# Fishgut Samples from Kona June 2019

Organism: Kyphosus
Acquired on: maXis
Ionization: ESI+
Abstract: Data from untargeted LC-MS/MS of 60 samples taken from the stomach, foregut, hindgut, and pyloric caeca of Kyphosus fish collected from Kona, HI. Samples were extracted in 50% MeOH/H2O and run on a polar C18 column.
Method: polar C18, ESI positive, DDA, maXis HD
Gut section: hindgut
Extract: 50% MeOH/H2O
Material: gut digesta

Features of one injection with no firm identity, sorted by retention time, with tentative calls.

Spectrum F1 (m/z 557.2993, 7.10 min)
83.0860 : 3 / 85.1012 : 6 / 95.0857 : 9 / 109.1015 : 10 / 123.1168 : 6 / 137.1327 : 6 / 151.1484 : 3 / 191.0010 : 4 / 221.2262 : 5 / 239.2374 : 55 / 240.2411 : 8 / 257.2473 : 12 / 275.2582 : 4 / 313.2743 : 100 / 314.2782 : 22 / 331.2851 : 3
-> A weak lead: SQMG 16:0, C25H48O11S, [M+H]+. Confidence 0.66.
Peaks:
- 85.1012 C6H13+
- 95.0857 C7H11+
- 109.1015 C8H13+
- 123.1168 C9H15+
- 137.1327 C10H17+
- 191.0010 C6H7O5S+
- 221.2262 C16H29+
- 239.2374 C16H31O+
- 257.2473 C16H33O2+
- 275.2582 C16H35O3+
- 313.2743 C19H37O3+

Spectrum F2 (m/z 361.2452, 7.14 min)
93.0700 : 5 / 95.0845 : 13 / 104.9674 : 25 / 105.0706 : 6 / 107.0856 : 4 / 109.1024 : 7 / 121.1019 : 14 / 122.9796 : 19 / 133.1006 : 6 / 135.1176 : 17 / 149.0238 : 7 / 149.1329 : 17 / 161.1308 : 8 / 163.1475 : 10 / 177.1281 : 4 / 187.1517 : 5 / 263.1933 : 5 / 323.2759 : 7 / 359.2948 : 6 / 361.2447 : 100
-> Low-mass fragments fit 149.1329 C11H17+, 135.1176 C10H15+, 133.1006 C10H13+, 121.1019 C9H13+, 107.0856 C8H11+, 105.0706 C8H9+, 93.0700 C7H9+.

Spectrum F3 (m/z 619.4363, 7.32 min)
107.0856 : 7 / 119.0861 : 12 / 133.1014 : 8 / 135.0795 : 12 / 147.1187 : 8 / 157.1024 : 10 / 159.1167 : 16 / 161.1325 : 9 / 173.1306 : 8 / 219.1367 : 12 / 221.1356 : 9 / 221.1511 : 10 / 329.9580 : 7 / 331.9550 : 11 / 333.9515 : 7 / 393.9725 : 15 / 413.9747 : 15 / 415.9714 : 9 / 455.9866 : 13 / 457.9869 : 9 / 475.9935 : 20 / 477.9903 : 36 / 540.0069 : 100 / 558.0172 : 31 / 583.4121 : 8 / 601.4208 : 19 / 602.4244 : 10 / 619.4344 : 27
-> Low-mass fragments fit 161.1325 C12H17+, 159.1167 C12H15+, 133.1014 C10H13+, 119.0861 C9H11+, 107.0856 C8H11+.

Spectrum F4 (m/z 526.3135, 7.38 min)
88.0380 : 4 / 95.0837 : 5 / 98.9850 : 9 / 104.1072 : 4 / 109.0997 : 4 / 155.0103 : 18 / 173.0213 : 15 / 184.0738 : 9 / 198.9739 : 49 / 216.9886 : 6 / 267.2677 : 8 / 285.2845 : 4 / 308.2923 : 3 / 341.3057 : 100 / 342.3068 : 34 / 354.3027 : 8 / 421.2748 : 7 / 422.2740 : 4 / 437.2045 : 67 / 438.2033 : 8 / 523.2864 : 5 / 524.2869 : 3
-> Ion formula C24H49NO9P+; adduct and structure open. A better scan would help confirm this.

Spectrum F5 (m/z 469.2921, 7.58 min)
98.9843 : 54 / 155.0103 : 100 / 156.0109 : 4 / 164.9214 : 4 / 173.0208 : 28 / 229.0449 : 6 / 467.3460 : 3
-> A weak lead: LPG O-16:1, C22H45O8P, [M+H]+. Confidence 0.69.
Peaks:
- 98.9843 H4O4P+
- 155.0103 C3H8O5P+
- 173.0208 C3H10O6P+

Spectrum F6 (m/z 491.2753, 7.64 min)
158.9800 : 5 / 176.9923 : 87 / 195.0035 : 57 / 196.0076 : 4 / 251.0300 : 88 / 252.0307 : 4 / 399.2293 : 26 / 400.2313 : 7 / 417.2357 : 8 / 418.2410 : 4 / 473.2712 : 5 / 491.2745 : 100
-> Likely the lipid LPG O-16:1 (C22H45O8P, [M+Na]+). Confidence 0.70.
Peaks:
- 176.9923 C3H7NaO5P+
- 195.0035 C3H9NaO6P+
- 251.0300 C6H13NaO7P+
- 491.2745 C22H45NaO8P+ (precursor)

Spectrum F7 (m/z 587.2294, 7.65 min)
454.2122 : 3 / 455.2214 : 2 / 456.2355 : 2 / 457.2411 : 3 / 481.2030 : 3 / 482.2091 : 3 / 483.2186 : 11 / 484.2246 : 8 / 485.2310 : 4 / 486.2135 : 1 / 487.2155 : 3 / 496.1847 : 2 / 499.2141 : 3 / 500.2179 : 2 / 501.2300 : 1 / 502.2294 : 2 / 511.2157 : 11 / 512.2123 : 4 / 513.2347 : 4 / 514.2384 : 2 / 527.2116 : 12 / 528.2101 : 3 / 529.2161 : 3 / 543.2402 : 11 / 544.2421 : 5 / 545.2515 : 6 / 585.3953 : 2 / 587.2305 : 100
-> Losses from the precursor: CO2 to 543.2402, C3H2O3 to 501.2300.

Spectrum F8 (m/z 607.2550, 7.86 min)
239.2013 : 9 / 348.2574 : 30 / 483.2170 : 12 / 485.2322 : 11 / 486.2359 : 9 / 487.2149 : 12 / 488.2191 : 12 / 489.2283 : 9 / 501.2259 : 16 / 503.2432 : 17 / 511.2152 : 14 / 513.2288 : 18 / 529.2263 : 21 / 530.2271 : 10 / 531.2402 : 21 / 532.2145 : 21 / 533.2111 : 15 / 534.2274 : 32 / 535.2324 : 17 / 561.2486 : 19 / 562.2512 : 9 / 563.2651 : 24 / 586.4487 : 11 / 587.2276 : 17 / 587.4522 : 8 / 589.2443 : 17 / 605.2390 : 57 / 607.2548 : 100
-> Ion C35H35N4O6+, likely [M+H]+ of C35H34N4O6; structure open. Likely class: Tetrapyrroles and derivatives. Confidence 0.97.
Peaks:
- 488.2191 C28H30N3O5+
- 511.2152 C33H27N4O2+ (loss of C2H8O4)
- 531.2402 C33H31N4O3+ (loss of C2H4O3)
- 532.2145 C34H30NO5+ (loss of CH5N3O)
- 534.2274 C34H32NO5+ (loss of CH3N3O)
- 535.2324 C32H31N4O4+ (loss of C3H4O2)
- 561.2486 C34H33N4O4+ (loss of CH2O2)
- 563.2651 C34H35N4O4+ (loss of CO2)
- 589.2443 C35H33N4O5+ (loss of H2O)
- 607.2548 C35H35N4O6+ (precursor)
Possible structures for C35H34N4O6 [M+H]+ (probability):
- C=Cc1c(C)c2cc3nc(cc4[nH]c(cc5nc(cc1[nH]2)C(C)=C5CCC(=O)O)c(C)c4C=CC(=O)O)C(CCC(=O)O)=C3C (0.29)
- C=CC1=C(C)C2=NC1=CC1=NC(=CC3=NC(=C(CC(=O)OC)C4=NC(=C2)C(C)=C4CCC(=O)O)C(C(=O)O)=C3C)C(CC)=C1C (in silico) (0.05)
- something else (0.66)

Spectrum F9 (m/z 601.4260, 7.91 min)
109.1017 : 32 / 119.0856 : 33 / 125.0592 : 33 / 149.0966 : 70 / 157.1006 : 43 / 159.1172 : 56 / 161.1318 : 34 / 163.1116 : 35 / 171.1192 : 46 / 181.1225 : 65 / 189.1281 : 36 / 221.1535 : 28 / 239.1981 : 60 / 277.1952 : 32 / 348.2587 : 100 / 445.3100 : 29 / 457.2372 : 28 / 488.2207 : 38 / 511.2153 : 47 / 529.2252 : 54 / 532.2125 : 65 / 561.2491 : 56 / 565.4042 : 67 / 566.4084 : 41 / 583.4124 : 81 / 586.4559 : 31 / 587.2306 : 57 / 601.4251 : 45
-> Ion formula probably C40H57O4+.

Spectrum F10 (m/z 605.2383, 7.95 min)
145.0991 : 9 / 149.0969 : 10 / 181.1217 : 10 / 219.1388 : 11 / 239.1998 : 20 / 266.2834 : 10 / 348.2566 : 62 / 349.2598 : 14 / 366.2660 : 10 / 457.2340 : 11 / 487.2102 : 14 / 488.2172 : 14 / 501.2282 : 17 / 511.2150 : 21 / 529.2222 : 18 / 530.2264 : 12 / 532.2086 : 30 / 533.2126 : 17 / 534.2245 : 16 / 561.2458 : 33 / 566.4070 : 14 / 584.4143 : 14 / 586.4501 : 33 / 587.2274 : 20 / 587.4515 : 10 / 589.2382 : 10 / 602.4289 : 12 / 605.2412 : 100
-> Ion formula probably C35H33N4O6+. A better scan would help confirm this.

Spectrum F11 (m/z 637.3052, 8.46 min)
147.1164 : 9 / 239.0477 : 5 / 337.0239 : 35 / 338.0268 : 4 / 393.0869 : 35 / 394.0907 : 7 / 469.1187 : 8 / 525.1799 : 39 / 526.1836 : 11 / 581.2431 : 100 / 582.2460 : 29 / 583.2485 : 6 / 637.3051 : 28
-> Ion formula probably C33H51O8P2+. Confidence 0.58.
Peaks:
- 147.1164 C11H15+
- 239.0477 C11H12O4P+
- 337.0239 C11H15O8P2+
- 393.0869 C15H23O8P2+
- 469.1187 C21H27O8P2+
- 525.1799 C25H35O8P2+
- 581.2431 C29H43O8P2+ (loss of C4H8)
- 637.3051 C33H51O8P2+ (precursor)
Possible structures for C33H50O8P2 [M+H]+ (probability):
- CC(C)(C)c1ccc(OP2(=O)OCC3(CO2)COP(=O)(Oc2ccc(C(C)(C)C)cc2C(C)(C)C)OC3)c(C(C)(C)C)c1 (0.47)
- something else (0.53)

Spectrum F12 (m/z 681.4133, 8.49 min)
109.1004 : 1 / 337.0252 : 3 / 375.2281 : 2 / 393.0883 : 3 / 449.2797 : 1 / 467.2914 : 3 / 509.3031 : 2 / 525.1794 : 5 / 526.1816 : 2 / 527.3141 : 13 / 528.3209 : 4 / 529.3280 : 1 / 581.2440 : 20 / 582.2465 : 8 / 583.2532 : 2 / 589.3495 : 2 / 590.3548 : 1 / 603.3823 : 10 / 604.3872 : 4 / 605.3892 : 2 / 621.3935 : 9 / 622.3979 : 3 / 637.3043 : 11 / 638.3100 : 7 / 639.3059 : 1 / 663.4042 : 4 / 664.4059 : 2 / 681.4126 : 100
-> Ion formula C42H58NaO6+; adduct and structure open. A better scan would help confirm this.

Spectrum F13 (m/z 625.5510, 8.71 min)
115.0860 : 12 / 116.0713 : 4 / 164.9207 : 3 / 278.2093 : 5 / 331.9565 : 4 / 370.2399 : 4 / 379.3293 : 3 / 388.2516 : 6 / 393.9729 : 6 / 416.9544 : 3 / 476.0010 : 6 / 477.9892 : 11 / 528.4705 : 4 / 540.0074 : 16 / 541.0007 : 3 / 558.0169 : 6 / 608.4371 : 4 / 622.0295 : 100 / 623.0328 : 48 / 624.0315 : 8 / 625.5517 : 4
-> Ion formula C37H73N2O5+; adduct and structure open. Much of the strong signal is not assigned to this ion.

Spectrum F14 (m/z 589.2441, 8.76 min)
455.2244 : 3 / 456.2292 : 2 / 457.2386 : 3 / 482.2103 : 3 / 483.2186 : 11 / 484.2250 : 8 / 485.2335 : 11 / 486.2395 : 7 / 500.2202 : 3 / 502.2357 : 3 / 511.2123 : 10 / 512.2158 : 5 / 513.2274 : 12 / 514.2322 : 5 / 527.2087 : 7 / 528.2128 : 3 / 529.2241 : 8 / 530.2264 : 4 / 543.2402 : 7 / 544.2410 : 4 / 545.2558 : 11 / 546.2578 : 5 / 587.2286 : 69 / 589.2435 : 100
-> Ion formula probably C35H33N4O5+.

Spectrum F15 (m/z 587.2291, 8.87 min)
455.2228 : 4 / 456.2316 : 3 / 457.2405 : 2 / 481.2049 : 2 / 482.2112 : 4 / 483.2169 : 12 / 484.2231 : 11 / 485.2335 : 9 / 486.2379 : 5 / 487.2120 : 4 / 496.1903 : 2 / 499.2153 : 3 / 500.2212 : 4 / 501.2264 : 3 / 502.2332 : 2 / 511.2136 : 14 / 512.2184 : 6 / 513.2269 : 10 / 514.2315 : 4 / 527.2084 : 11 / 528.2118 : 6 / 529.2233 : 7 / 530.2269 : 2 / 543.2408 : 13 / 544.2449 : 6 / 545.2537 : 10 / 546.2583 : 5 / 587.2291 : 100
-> Losses from the precursor: CO2 to 543.2408, C2H4O2 to 527.2084, C2H2O3 to 513.2269.
